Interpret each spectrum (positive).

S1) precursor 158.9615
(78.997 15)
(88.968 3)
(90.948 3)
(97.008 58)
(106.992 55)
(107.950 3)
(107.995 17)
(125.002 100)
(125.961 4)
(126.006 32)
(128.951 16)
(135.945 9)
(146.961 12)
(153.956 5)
Likely iron adduct ion: FeC3H5NO3+. This scan alone may not settle the call. (p = 0.95). Retention 0.5 min.

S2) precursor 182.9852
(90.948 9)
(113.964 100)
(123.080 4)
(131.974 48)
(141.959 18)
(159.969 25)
Likely inorganic or metal-containing ion. (p = 0.80). Retention 0.5 min.

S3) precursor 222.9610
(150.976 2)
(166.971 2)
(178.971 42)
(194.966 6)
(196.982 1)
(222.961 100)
Likely inorganic or metal-containing ion. (p = 0.80). Retention 0.5 min.

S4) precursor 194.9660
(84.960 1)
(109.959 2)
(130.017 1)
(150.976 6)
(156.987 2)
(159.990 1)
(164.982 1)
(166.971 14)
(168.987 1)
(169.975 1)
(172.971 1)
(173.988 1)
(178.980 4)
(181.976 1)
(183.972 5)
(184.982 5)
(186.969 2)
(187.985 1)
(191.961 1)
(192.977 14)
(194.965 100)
Likely inorganic or metal-containing ion. (p = 0.80). Retention 0.6 min.

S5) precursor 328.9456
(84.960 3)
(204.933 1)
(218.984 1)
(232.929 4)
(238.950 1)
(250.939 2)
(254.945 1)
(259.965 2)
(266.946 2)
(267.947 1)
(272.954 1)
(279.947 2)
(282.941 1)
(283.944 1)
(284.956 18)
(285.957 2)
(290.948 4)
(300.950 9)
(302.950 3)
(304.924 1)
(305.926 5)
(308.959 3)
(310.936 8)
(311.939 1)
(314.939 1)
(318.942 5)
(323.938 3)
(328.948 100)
Likely inorganic or metal-containing ion. (p = 0.80). Retention 0.6 min.

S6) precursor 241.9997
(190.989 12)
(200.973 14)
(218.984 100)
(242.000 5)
Likely inorganic or metal-containing ion. (p = 0.80). Retention 0.6 min.

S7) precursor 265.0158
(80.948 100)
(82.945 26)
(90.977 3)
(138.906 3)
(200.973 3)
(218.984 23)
Likely inorganic or metal-containing ion. (p = 0.80). Retention 0.6 min.

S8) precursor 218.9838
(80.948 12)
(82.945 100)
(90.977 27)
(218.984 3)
Likely inorganic or metal-containing ion. (p = 0.80). Retention 0.6 min.

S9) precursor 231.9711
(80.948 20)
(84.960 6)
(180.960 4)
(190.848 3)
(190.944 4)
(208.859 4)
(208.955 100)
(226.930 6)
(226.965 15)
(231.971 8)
Likely inorganic or metal-containing ion. (p = 0.80). Retention 0.6 min.

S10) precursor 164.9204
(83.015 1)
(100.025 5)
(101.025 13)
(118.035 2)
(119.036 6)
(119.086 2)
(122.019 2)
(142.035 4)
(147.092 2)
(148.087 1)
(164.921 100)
No confident formula. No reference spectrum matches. Retention 0.6 min.

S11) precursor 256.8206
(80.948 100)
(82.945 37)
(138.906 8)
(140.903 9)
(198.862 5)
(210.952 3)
Likely inorganic or metal-containing ion. (p = 0.80). Retention 0.6 min.

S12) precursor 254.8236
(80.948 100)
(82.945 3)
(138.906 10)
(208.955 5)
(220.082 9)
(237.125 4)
Likely salt cluster ion: Cl4Na5+. (p = 0.90). Retention 0.6 min.

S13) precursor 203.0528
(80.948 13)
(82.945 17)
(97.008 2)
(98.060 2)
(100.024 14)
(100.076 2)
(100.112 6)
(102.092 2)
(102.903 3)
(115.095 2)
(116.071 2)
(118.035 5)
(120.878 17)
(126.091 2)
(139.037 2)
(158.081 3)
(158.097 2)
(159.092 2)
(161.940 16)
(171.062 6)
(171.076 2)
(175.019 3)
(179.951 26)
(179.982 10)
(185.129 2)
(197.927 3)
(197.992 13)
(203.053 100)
Best ion formula, uncertain: C6H12NaO6+. The call may need more than this one scan. Retention 0.7 min.

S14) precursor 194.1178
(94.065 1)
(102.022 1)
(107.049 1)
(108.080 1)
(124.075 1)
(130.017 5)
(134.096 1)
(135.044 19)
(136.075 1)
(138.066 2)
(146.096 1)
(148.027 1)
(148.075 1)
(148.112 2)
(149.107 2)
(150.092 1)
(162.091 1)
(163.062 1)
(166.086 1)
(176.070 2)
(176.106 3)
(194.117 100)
Likely formula C11H15NO2 ([M+H]+, ion C11H16NO2+). (p = 0.88). Retention 0.7 min.
Peak assignments: 94.065 = C6H8N+; 107.049 = C7H7O+ (C4H9NO lost); 108.080 = C7H10N+ (C4H6O2 lost); 134.096 = C9H12N+ (C2H4O2 lost); 135.044 = C8H7O2+ (C3H9N lost); 136.075 = C8H10NO+ (C3H6O lost); 148.075 = C9H10NO+ (C2H6O lost); 148.112 = C10H14N+ (CH2O2 lost); 150.092 = C9H12NO+ (C2H4O lost); 162.091 = C10H12NO+ (CH4O lost); 166.086 = C9H12NO2+ (C2H4 lost); 176.106 = C11H14NO+ (H2O lost); 194.117 = C11H16NO2+ (precursor)

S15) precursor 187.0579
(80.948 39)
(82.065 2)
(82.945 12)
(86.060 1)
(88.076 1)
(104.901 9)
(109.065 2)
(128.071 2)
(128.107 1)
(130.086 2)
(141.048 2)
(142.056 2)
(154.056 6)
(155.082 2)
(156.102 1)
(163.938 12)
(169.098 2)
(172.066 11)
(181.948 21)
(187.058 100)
Best ion formula, uncertain: C6H12NaO5+. This scan alone may not settle the call. Retention 0.7 min.

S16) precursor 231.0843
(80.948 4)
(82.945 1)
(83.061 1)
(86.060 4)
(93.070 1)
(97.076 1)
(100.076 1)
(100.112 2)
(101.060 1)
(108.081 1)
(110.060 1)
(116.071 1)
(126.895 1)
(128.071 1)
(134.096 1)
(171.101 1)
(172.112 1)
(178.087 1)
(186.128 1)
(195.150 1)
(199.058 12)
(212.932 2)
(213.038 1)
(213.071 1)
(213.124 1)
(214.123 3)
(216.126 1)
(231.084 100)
Best ion formula, uncertain: C8H16NaO6+. The call may need more than this one scan. Retention 0.7 min.

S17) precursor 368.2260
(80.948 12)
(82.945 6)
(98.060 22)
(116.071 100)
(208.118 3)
Low-mass fragments fit 116.071 C5H10NO2+, 98.060 C5H8NO+. Ranked ion formulas (unconfirmed): C20H34NO3S+ 0.23. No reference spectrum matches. Retention 0.7 min.

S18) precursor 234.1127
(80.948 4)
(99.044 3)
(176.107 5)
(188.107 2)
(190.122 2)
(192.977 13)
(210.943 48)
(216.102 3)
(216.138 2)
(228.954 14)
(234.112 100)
Best ion formula, uncertain: C13H16NO3+. The call may need more than this one scan. Retention 0.7 min.

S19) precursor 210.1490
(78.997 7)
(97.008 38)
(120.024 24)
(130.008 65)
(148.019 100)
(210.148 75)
Best ion formula, uncertain: C12H20NO2+. Much of the strong signal is not assigned to this ion. Retention 0.8 min.

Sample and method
Source given for the study: environmental samples
MS platform: Q Exactive
Material: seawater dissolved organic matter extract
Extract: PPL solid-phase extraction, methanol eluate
Setting: dark incubation experiment
Dataset: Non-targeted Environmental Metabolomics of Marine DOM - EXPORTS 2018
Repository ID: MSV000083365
